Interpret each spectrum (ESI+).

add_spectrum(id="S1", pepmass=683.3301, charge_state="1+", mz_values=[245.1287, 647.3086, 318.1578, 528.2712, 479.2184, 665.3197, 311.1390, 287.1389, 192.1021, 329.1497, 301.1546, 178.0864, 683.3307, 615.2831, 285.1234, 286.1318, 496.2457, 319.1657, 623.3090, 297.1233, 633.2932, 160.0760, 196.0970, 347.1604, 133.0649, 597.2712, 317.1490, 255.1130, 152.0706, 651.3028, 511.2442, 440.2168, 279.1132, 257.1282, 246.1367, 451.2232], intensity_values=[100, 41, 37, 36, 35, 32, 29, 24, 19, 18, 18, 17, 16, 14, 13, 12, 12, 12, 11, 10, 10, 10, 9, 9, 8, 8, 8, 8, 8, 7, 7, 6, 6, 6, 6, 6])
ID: Mass differences fit H2O to 665.3197, 2 H2O to 647.3086, C2H4O2 to 623.3090. Low-mass fragments fit 152.0706 C8H10NO2+. Formula candidates: C38H46F3N2O6+, score 0.80; C35H47N4O10+, score 0.15. The first would be C38H45F3N2O6 as [M+H]+. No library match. RT = 343 s

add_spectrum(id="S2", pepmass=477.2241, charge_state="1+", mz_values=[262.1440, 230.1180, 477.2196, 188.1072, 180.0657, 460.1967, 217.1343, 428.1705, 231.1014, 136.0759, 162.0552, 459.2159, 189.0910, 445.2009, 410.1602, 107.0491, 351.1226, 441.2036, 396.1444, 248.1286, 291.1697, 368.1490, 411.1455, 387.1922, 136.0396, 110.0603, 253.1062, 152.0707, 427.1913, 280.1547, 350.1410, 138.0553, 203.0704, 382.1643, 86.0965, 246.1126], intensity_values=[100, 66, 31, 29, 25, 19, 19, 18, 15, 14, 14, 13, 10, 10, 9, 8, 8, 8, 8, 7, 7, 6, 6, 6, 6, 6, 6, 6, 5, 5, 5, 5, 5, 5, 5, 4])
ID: Mass differences fit NH3 to 460.1967. Low-mass fragments fit 136.0759 C8H10NO+, 110.0603 C6H8NO+, 107.0491 C7H7O+. Formula candidates: C24H33N2O8+, score 0.80. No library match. RT = 353 s

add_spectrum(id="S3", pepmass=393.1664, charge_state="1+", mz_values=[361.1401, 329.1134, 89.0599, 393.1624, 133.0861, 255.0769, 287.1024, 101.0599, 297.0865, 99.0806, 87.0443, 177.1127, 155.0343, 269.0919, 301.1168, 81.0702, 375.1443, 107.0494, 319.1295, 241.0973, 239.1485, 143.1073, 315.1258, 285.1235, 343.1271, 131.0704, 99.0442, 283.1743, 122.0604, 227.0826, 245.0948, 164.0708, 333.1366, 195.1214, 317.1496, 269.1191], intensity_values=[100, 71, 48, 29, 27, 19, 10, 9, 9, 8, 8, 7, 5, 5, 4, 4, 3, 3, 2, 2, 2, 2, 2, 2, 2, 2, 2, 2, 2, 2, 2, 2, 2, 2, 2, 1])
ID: Mass differences fit CH4O to 361.1401. Low-mass fragments fit 133.0861 C6H13O3+, 101.0599 C5H9O2+, 89.0599 C4H9O2+. Often a marker: 133.0861 (polyethylene glycol unit), 89.0599 (polyethylene glycol unit); isomers are possible. Formula candidates: C19H25N2O7+, score 0.31. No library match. RT = 346 s

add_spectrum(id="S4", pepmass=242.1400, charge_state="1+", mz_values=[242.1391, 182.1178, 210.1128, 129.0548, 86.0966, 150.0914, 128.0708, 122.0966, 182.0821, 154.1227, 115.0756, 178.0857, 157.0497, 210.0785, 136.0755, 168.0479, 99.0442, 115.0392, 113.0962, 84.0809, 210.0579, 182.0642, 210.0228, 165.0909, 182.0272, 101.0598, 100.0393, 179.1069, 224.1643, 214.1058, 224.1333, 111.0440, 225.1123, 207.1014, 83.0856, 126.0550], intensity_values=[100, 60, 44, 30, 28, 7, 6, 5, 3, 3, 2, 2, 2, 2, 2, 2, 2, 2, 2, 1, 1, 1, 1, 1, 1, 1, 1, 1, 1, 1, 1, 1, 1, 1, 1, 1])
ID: Mass differences fit CH4O to 210.1128, C2H4O2 to 182.1178. Fragments: 210.1128 C11H16NO3+, 182.1178 C10H16NO2+, 129.0548 C6H9O3+. C12H20NO4+; most likely C12H19NO4 as [M+H]+. No structure assigned. RT = 345 s

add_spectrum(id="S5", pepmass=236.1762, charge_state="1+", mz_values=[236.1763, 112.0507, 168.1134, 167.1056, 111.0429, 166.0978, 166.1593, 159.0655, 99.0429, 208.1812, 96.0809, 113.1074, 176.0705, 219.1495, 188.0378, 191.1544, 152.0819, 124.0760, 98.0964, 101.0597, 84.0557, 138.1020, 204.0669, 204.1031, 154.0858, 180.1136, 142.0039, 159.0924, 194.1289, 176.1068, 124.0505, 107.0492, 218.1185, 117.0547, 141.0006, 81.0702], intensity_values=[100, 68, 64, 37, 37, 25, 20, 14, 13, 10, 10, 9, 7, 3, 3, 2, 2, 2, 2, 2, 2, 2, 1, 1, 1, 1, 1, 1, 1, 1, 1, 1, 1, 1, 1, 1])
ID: Mass differences fit CO to 208.1812, C5H8 to 168.1134. C13H22N3O+; most likely C13H21N3O as [M+H]+. No structure assigned. RT = 344 s

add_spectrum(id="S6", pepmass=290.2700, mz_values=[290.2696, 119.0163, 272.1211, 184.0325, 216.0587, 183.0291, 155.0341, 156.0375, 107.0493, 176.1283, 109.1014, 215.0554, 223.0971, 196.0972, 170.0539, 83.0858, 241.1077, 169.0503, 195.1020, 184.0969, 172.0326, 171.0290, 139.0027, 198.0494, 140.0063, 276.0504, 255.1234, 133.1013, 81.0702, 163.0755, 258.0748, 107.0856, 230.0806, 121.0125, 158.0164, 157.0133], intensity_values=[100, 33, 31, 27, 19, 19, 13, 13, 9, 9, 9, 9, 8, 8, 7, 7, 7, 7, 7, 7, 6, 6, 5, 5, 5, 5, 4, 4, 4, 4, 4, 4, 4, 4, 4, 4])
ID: Low-mass fragments fit 83.0858 C6H11+, 81.0702 C6H9+. No confident formula. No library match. RT = 350 s

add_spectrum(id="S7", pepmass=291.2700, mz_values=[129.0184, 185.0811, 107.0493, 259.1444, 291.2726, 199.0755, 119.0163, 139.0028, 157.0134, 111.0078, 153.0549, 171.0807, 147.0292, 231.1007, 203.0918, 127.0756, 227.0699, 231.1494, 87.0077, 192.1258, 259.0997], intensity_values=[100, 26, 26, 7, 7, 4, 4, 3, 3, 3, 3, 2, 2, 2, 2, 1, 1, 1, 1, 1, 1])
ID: Low-mass fragments fit 107.0493 C7H7O+. No confident formula. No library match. RT = 351 s

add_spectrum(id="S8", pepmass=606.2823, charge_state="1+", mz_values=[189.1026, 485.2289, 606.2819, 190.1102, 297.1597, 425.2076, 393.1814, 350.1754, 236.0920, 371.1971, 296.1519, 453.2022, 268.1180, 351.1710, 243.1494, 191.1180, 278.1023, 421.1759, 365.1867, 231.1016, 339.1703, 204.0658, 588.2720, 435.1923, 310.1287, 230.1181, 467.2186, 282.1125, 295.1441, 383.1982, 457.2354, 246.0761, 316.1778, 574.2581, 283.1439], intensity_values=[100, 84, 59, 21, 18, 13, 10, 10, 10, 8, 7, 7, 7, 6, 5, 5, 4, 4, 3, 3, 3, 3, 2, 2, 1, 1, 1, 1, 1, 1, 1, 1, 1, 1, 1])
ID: Fragment formulas: 485.2289 C26H33N2O7+, 425.2076 C24H29N2O5+, 393.1814 C23H25N2O4+, 350.1754 C22H24NO3+, 297.1597 C18H21N2O2+, 189.1026 C11H13N2O+. Best ion formula, uncertain: C33H40N3O8+. RT = 355 s

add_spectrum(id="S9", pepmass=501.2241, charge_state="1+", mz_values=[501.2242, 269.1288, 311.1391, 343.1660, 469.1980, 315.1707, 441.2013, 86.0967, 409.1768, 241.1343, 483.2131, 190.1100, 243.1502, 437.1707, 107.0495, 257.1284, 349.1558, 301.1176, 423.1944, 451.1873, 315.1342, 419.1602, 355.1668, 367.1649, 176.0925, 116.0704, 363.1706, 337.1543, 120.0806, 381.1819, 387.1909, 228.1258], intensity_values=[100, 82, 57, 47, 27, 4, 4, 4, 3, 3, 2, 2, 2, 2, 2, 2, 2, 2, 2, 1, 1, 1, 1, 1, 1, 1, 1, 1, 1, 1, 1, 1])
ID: Mass differences fit CH4O to 469.1980. C26H33N2O8+; most likely C26H32N2O8 as [M+H]+. No structure assigned. RT = 336 s

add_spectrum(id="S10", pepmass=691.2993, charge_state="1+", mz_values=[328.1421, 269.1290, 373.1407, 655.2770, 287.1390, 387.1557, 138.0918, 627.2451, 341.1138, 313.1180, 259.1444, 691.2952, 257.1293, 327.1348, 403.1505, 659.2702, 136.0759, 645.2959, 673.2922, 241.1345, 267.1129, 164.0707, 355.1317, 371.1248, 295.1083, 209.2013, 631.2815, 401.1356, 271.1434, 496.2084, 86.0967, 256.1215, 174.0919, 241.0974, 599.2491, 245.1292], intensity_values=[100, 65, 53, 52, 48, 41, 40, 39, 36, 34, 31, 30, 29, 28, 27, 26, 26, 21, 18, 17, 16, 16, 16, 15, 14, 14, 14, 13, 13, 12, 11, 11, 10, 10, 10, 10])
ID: Mass differences fit 2 H2O to 655.2770, CH2O2 to 645.2959. Low-mass fragments fit 138.0918 C8H12NO+, 136.0759 C8H10NO+, 86.0967 C5H12N+. Often a marker: 136.0759 (tyrosine immonium); isomers are possible. Formula candidates: C34H48N2O11P+, score 0.24. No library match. RT = 344 s

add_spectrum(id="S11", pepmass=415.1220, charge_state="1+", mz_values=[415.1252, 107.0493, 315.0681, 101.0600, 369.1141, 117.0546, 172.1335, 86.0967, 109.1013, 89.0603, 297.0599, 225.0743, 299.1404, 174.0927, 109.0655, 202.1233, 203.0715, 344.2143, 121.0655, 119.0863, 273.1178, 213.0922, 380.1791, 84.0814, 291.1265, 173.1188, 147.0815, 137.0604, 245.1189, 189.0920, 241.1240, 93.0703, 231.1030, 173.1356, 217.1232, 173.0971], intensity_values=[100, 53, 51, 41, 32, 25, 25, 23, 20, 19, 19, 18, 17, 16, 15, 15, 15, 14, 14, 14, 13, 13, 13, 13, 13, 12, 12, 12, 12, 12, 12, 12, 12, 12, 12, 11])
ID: Low-mass fragments fit 117.0546 C5H9O3+, 107.0493 C7H7O+, 101.0600 C5H9O2+. Formula candidates: C22H21ClFN2O3+, score 0.09. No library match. RT = 346 s

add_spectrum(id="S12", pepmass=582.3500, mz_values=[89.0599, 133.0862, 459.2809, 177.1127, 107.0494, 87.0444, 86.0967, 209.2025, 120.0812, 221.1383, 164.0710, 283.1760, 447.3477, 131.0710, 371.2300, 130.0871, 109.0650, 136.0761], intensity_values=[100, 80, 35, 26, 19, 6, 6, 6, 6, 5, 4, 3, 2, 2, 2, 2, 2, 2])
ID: Low-mass fragments fit 133.0862 C6H13O3+, 107.0494 C7H7O+, 89.0599 C4H9O2+. Often a marker: 133.0862 (polyethylene glycol unit), 89.0599 (polyethylene glycol unit); isomers are possible. Formula candidates: C27H52NO12+, score 0.36. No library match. RT = 345 s

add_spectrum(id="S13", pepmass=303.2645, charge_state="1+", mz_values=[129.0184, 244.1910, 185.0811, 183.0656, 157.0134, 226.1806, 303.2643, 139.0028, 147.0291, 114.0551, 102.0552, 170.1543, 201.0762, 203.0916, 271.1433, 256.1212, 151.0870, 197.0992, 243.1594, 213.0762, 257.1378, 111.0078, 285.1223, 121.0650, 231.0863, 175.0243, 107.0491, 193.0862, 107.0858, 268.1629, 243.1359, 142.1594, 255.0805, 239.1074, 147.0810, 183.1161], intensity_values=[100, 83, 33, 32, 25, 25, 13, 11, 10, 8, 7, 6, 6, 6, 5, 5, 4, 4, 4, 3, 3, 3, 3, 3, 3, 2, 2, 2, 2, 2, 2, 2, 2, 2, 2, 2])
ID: Mass differences fit C3H9N to 244.1910. C16H35N2O3+; most likely C16H35N2O3 as [M]+. No structure assigned. Much of the strong signal is not assigned to this ion. RT = 350 s

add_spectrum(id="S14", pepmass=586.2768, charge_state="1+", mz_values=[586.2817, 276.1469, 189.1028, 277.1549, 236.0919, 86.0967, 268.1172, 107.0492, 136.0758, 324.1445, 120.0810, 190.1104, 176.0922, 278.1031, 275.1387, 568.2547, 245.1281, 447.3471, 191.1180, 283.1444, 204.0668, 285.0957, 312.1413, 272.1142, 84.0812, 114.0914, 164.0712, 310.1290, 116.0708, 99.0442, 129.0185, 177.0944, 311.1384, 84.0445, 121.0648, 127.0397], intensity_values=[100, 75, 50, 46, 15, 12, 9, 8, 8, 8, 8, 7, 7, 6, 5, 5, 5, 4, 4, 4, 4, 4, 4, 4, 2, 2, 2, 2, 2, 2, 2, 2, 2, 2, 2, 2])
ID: Low-mass fragments fit 136.0758 C8H10NO+, 107.0492 C7H7O+, 86.0967 C5H12N+. Often a marker: 86.0967 (leucine or isoleucine immonium); isomers are possible. Formula candidates: C30H40N3O9+, score 0.21. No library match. RT = 339 s

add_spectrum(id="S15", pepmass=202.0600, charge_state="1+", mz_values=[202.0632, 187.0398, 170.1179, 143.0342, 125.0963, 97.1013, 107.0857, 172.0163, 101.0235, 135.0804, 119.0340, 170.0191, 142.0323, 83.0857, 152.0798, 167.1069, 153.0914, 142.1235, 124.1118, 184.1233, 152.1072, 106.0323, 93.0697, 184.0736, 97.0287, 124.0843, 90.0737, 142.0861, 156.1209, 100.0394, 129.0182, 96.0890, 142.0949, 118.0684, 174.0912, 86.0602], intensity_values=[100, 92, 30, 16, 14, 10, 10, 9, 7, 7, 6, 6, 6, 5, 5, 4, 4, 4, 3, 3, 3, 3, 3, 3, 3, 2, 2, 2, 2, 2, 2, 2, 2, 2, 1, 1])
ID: Low-mass fragments fit 143.0342 C6H7O4+, 135.0804 C9H11O+. No confident formula. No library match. RT = 340 s

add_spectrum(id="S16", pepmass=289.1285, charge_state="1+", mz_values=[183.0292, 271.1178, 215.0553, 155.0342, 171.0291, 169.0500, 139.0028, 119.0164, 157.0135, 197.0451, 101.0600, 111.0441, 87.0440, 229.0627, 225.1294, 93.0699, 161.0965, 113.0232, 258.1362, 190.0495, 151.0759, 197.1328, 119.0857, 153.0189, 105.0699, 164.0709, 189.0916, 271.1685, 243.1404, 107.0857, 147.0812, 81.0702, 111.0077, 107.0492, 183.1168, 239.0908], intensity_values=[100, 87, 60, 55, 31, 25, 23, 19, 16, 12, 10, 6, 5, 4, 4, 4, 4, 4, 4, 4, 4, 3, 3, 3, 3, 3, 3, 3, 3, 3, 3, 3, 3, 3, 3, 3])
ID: Mass differences fit H2O to 271.1178. Best ion formula, uncertain: C13H21O7+. RT = 352 s

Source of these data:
Source given for the study: environmental samples
Mass spectrometer: Q Exactive
Preparation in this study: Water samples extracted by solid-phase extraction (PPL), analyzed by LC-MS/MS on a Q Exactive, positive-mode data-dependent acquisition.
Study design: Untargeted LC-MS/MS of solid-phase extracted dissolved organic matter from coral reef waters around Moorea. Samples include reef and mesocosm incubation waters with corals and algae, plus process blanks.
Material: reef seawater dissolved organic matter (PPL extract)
Extract: solid-phase extraction (PPL)
Setting: coral reef, Moorea
Data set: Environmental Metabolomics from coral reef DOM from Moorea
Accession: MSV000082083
